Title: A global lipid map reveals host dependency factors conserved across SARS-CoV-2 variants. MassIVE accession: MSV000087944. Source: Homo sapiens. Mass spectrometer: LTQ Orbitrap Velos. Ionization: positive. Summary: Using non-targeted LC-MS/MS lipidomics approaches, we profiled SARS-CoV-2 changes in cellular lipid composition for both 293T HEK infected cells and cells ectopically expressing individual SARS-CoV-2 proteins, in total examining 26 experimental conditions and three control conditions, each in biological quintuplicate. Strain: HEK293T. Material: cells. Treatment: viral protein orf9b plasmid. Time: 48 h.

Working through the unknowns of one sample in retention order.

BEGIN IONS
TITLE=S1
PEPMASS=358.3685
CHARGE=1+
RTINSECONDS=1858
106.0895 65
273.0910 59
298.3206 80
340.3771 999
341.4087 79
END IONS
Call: Ion formula C22H48NO2+; adduct and structure open. This scan alone may not settle the call. Much of the strong signal is not assigned to this ion.

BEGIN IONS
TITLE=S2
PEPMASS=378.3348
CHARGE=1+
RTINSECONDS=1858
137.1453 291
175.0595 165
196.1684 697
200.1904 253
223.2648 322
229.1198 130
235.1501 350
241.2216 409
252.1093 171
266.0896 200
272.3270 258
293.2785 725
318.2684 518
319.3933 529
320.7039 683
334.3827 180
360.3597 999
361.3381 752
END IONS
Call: Ion formula C22H45NNaO2+; adduct and structure open. This ion alone may not settle the call. Much of the strong signal is not assigned to this ion.

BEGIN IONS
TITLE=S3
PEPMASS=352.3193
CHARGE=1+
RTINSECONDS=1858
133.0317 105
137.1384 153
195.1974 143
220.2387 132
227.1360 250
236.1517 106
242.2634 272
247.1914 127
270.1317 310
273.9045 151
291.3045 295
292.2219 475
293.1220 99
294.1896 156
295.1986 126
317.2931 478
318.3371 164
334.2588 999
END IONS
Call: Tentative composition C20H43NNaO2+. This ion alone may not settle the call. Much of the strong signal is not assigned to this ion.

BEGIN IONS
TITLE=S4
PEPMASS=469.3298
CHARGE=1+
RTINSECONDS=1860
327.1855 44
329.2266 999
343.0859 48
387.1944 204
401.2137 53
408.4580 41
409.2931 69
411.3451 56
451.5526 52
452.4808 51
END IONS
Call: Tentative composition C28H46NaO4+. This scan alone may not settle the call.

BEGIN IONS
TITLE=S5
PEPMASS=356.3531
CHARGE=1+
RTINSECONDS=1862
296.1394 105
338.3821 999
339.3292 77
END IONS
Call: Tentative composition C22H46NO2+. Much of the strong signal is not assigned to this ion.

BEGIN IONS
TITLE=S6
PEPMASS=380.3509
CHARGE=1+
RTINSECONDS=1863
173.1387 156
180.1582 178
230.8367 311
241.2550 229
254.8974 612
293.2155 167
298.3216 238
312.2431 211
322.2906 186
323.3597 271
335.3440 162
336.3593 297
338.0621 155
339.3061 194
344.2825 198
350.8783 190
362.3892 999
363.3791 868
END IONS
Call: Ion formula C22H47NNaO2+; adduct and structure open. This ion alone may not settle the call. Much of the strong signal is not assigned to this ion.

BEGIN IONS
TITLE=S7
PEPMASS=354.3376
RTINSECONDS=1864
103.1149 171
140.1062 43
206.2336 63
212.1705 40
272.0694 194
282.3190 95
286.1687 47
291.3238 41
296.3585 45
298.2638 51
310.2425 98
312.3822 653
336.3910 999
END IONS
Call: Tentative composition C22H44NO2+. This scan alone may not settle the call. Much of the strong signal is not assigned to this ion.

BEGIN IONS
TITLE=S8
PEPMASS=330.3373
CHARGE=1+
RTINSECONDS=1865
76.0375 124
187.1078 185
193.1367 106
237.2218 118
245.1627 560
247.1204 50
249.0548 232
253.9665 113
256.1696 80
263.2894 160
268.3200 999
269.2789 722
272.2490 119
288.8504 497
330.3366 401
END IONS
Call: Tentative composition C20H44NO2+. Much of the strong signal is not assigned to this ion.
